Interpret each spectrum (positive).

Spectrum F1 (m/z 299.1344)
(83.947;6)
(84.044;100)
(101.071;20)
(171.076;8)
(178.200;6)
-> Ion C12H19N4O5+, likely [M+H]+ of C12H18N4O5; structure open. RT = 354 s Collision energy 50.
Possible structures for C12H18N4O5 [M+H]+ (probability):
0.16 CC(=O)NC(CCC(N)=O)C(=O)NC1CCC(=O)NC1=O (in silico)
0.03 CC(=O)NC(CCC(N)=O)C(=O)NC(=O)C1CCC(=O)N1 (in silico)
0.81 other

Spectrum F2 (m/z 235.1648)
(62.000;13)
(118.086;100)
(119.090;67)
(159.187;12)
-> Tentative composition C10H23N2O4+. Likely class: Carboxylic acids and derivatives. RT = 354 s Collision energy 50.

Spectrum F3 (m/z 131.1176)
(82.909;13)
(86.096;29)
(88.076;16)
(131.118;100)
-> Mass differences fit CH3NO to 86.096. Ion C6H15N2O+, likely [M+H]+ of C6H14N2O; structure open. RT = 354 s Collision energy 50.
Possible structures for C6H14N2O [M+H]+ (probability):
0.14 isoleucinamide, CCC(C)C(N)C(N)=O
0.04 CC(C)CC(N)C(N)=O
0.04 2-[ethyl(methyl)amino]propanamide, CCN(C)C(C)C(N)=O
0.78 other

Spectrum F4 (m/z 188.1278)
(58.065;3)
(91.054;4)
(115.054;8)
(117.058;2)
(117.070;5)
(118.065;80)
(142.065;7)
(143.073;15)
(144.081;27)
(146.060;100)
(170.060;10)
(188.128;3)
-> Tentative composition C9H18NO3+. A better scan would help confirm this. Much of the strong signal is not assigned to this ion. The spectrum may be mixed. RT = 354 s Collision energy 50.

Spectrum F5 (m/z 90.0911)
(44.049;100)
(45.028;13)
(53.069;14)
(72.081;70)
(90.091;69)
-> Mass differences fit H2O to 72.081, C2H6O to 44.049. Tentatively Dimethylethanolamine, CN(C)CCO (C4H11NO, [M+H]+). The spectrum may be mixed. RT = 354 s Collision energy 50.
Possible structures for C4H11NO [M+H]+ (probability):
0.60 Dimethylethanolamine, CN(C)CCO
0.04 2-(ethylamino)ethanol, CCNCCO
0.36 other

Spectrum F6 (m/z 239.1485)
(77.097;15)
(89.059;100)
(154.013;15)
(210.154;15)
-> Mass differences fit C6H10O5 to 77.097. Tentatively pentaethylene glycol, OCCOCCOCCOCCOCCO (C10H22O6, [M+H]+). RT = 354 s Collision energy 50.
Possible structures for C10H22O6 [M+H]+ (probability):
0.51 pentaethylene glycol, OCCOCCOCCOCCOCCO
0.49 other

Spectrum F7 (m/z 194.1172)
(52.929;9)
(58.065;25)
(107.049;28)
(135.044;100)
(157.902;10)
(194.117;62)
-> Mass differences fit C3H9N to 135.044. By mass alone: 107.049 C7H7O+, 58.065 C3H8N+. RT = 355 s Collision energy 50.

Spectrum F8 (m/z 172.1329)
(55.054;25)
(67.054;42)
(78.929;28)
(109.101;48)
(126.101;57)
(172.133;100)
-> Composition C9H18NO2+; not identified further. RT = 355 s Collision energy 50.

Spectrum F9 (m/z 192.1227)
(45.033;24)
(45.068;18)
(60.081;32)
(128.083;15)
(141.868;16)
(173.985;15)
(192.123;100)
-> Mass differences fit C5H8O4 to 60.081. Tentative composition C8H18NO4+. RT = 355 s Collision energy 50.

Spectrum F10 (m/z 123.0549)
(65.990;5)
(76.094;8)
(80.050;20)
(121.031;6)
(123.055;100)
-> Mass differences fit HNCO to 80.050. Ion C6H7N2O+, likely [M+H]+ of C6H6N2O; structure open. RT = 355 s Collision energy 50.
Possible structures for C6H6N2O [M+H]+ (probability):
0.41 Nicotinamide, NC(=O)c1cccnc1
0.07 Isonicotinamide, NC(=O)c1ccncc1
0.05 4H-pyrrolo[1,2-e][1,2,5]oxadiazine, C1=NOc2cccn2C1
0.47 other

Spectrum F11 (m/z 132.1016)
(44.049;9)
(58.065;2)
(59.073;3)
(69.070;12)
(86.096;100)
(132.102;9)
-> Mass differences fit CH2O2 to 86.096. [M+H]+ of C6H13NO2; probably Leucine, CC(C)CC(N)C(=O)O or a near isomer. Likely class: Carboxylic acids and derivatives. RT = 355 s Collision energy 50.
Possible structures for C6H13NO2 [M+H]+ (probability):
0.82 Leucine, CC(C)CC(N)C(=O)O
0.18 other

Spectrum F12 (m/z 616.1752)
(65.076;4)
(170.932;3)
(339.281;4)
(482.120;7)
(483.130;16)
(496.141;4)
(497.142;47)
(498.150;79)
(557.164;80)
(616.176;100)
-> Ranked ion formulas (unconfirmed): C24H36NNaO14P+ (score 0.33, explains 90%). RT = 355 s Collision energy 50.

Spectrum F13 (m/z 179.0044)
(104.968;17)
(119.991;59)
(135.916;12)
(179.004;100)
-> Likely inorganic or metal-containing ion. A better scan would help confirm this. RT = 356 s Collision energy 50.

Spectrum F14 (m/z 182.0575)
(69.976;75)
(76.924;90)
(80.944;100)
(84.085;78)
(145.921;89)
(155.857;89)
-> Composition C5H13NO4P+; not identified further. A better scan would help confirm this. Much of the strong signal is not assigned to this ion. RT = 356 s Collision energy 50.

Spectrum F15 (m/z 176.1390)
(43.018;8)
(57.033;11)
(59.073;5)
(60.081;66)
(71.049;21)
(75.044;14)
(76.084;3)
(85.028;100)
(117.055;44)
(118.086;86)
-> Tentative composition C7H18N3O2+. The spectrum may be mixed. RT = 356 s Collision energy 50.
Possible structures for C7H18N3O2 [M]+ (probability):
0.14 C[N+](C)(C)CC(O)CC(=O)NN (in silico)
0.86 other

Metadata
Instrument: Thermo Orbitrap Exploris 240
Run type: pooled QC
Run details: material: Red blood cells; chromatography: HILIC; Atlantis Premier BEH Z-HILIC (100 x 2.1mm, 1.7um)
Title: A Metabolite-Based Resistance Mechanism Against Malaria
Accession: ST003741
